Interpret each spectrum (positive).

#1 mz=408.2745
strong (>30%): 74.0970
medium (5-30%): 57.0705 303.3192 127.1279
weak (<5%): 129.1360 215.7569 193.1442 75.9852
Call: Tentative composition C23H38NO5+. This scan alone may not settle the call. Retention time: 8.2 min.
Possible structures for C23H34O5 [M+NH4]+ (probability): 0.27 Treprostinil, CCCCCC(O)CCC1C(O)CC2Cc3c(cccc3OCC(=O)O)CC21 | 0.73 none of these
Assigned peaks: 57.0705 C4H9+ | 74.0970 C4H12N+ | 193.1442 C9H21O4+

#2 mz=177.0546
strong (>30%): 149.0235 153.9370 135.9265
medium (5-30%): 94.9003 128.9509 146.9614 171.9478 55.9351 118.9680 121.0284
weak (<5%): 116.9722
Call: [M+H-H2O]+ of C10H10O4; best candidate, uncertain: Monoethyl phthalate, CCOC(=O)c1ccccc1C(=O)O. Some main peaks are unassigned, so the spectrum may be mixed. Retention time: 8.3 min.

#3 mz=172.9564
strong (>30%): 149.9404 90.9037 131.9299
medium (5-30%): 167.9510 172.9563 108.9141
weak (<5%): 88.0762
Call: Reads as inorganic or metal-containing ion. Retention time: 8.3 min.

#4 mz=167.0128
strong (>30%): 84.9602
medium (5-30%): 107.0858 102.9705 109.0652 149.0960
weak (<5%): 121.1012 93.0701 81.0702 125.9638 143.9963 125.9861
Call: Probably not a sample metabolite as such: calcium adduct ion, CaC5H7N2O2+. Retention time: 8.3 min.

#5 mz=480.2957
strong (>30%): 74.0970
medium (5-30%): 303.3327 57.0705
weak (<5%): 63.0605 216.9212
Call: Tentative composition C26H42NO7+. This scan alone may not settle the call. Retention time: 8.3 min.
Assigned peaks: 57.0705 C4H9+ | 74.0970 C4H12N+

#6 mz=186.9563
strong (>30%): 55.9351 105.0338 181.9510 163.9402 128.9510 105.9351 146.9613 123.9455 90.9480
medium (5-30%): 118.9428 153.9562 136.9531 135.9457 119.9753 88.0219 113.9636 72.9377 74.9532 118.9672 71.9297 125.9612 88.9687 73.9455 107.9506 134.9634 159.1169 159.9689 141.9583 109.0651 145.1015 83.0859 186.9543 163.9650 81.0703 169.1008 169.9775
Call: Reads as inorganic or metal-containing ion. Retention time: 8.3 min.

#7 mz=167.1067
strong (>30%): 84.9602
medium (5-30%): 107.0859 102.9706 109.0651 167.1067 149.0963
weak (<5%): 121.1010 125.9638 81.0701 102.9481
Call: Ion C10H15O2+, likely [M+H]+ of C10H14O2; structure open. Some main peaks are unassigned, so the spectrum may be mixed. Retention time: 8.3 min.

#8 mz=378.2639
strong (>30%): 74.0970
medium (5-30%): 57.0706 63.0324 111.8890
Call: Ion C22H36NO4+, likely [M+H]+ of C22H35NO4; structure open. Retention time: 8.3 min.
Possible structures for C22H35NO4 [M+H]+ (probability): 0.44 4-[11-(butylamino)-11-oxoundecoxy]benzoic acid, CCCCNC(=O)CCCCCCCCCCOc1ccc(C(=O)O)cc1 | 0.06 CCN(CC)CCc1ccc(OC(=O)C(C)(C)C)c(OC(=O)C(C)(C)C)c1 | 0.50 none of these
Assigned peaks: 57.0706 C4H9+ | 74.0970 C4H12N+

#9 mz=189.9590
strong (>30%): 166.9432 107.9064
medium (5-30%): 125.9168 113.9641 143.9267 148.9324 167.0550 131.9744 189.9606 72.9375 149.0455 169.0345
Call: Reads as inorganic or metal-containing ion. Retention time: 8.3 min.

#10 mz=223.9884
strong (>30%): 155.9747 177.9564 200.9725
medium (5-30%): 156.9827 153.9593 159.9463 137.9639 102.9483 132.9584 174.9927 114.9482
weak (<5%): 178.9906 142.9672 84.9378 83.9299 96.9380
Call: Reads as inorganic or metal-containing ion. Retention time: 8.3 min.

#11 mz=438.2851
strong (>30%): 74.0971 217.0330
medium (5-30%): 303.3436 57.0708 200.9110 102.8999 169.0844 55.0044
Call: Tentative composition C24H40NO6+. This scan alone may not settle the call. Retention time: 8.4 min.
Assigned peaks: 57.0708 C4H9+ | 74.0971 C4H12N+

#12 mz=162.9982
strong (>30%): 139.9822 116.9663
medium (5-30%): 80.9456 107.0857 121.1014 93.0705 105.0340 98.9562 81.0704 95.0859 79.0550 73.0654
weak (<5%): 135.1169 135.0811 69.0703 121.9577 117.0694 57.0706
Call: Reads as inorganic or metal-containing ion. This scan alone may not settle the call. Retention time: 8.4 min.

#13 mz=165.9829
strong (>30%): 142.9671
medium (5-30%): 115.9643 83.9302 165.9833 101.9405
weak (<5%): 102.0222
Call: Reads as inorganic or metal-containing ion. Retention time: 8.4 min.

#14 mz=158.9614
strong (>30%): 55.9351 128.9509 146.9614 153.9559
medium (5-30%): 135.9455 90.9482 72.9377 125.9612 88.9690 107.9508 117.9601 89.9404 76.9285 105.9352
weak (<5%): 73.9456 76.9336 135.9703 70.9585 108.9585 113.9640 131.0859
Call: Reads as inorganic or metal-containing ion. Retention time: 8.4 min.

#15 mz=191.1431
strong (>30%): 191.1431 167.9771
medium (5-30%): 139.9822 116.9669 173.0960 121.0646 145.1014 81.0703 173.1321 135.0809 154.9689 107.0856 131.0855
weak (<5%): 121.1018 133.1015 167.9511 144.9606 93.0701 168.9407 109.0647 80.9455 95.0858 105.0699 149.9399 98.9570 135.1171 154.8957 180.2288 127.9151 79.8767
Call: Ion formula C13H19O+; adduct and structure open. Retention time: 8.5 min.

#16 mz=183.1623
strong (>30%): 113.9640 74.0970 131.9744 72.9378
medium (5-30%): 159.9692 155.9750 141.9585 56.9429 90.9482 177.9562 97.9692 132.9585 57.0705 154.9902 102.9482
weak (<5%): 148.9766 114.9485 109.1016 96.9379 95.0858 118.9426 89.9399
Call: Low-mass fragments fit 74.0970 C4H12N+. No formula scored well. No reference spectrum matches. Retention time: 8.5 min.

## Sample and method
Source given for the study: environmental samples
Instrument: Q Exactive
Study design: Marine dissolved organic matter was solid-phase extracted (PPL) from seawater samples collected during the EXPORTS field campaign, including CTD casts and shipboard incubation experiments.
Setting: shipboard incubation experiment
Method: LC-MS/MS positive mode, Q Exactive
Material: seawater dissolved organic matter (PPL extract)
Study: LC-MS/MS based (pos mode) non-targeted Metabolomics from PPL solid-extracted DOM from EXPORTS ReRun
Keywords: dom, EXPORTS, Marine Metabolomics
